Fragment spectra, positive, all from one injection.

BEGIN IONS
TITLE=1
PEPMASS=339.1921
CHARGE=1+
59.9100 29
77.9218 25
83.0480 29 C5H7O+
95.0852 73 C7H11+
99.0436 29 C5H7O2+
107.0846 42 C8H11+
109.1003 100 C8H13+
115.9919 25
123.1161 45 C9H15+
135.1166 30 C10H15+
149.1310 42 C11H17+
153.0903 31 C9H13O2+
155.1059 39 C9H15O2+
231.8379 26
234.9672 29
267.1682 25
303.2296 39
311.1620 28
311.2007 59
321.1808 93 C20H26NaO2+ (H2O lost)
321.2148 34
321.2450 41
END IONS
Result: Likely formula C20H28O3 ([M+Na]+, ion C20H28NaO3+). This scan alone may not settle the call. Confidence 0.84. Retention 541 s.

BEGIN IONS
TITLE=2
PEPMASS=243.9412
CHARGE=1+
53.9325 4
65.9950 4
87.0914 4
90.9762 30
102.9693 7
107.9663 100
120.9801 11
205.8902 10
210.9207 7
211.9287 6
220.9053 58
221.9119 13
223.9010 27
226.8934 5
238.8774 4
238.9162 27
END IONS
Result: Likely inorganic or metal-containing ion. Confidence 0.80. Retention 836 s.

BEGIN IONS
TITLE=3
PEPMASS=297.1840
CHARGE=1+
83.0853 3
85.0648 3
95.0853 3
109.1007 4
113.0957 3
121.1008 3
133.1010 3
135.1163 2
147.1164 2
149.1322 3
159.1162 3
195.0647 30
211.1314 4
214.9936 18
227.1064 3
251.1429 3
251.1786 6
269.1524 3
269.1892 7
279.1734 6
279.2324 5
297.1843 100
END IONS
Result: Best ion formula, uncertain: C20H25O2+. Retention 522 s.

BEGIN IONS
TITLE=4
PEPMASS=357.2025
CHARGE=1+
95.0851 1 C7H11+
99.0796 1 C6H11O+
109.1002 2 C8H13+
121.1009 1 C9H13+
133.1007 1 C10H13+
139.1105 1 C9H15O+
143.0850 1 C11H11+
143.9815 1
145.0998 1 C11H13+
149.1313 1 C11H17+
159.1162 1 C12H15+
171.1148 1
177.1267 1 C12H17O+
189.1111 1 C9H17O4+
239.1787 1 C18H23+
249.1885 1
297.1106 1
297.1469 2
325.2108 3
339.1924 1 C20H28NaO3+ (H2O lost)
339.2302 1
357.2018 100 precursor
END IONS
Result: Likely formula C20H30O4 ([M+Na]+, ion C20H30NaO4+). Confidence 0.72. Retention 503 s.

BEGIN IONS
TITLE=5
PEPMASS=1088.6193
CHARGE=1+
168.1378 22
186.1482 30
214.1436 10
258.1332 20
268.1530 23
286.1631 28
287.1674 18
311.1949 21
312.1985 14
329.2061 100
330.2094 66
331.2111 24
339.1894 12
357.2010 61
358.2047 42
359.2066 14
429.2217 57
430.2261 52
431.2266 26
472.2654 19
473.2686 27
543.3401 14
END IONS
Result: Best ion formula, uncertain: C51H88N7O18+. The selected precursor is its M+2 isotope peak. Confidence 0.60. Retention 647 s.

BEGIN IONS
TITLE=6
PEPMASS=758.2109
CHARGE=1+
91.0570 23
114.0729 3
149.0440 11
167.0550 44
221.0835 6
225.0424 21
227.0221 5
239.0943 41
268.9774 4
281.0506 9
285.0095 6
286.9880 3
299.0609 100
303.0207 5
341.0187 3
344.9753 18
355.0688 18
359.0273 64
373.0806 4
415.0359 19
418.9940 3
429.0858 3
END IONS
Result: Likely siloxane background ion. Confidence 0.95. Retention 710 s.

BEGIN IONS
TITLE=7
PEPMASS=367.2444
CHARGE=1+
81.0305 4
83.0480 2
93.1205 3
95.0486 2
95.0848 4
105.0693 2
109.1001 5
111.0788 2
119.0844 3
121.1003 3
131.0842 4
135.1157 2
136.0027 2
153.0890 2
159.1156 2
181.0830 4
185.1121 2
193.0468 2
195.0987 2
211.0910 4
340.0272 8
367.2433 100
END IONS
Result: Low-mass fragments fit 121.1003 C9H13+, 105.0693 C8H9+, 95.0848 C7H11+, 95.0486 C6H7O+. No formula scored well. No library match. Retention 516 s.

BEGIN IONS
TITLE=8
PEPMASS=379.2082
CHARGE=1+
123.0805 1 C8H11O+
127.0746 1 C7H11O2+
167.1051 1 C10H15O2+
191.1049 1 C12H15O2+
193.0832 2 C9H14NaO3+
195.0993 2 C9H16NaO3+
207.0257 1 C8H8NaO5+
207.0983 2 C10H16NaO3+
209.0797 2 C11H13O4+
209.1145 1 C10H18NaO3+
265.0814 4
277.1403 1 C14H22NaO4+
319.1514 2
319.1865 1 C17H28NaO4+ (C2H4O2 lost)
335.1810 2 C17H28NaO5+ (C2H4O lost)
343.1900 1
347.1448 1
347.1815 2 C18H28NaO5+ (CH4O lost)
361.1021 2
361.1591 1
361.1967 3 C19H30NaO5+ (H2O lost)
379.2076 100 precursor
END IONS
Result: Best ion formula, uncertain: C19H32NaO6+. Confidence 0.59. Retention 402 s.

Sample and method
Source given for the study: environmental samples
Acquired on: LTQ Orbitrap Elite
Study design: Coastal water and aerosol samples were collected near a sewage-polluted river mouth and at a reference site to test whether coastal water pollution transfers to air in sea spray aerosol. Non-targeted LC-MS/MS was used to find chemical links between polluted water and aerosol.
Material: sea spray aerosol on filter
Data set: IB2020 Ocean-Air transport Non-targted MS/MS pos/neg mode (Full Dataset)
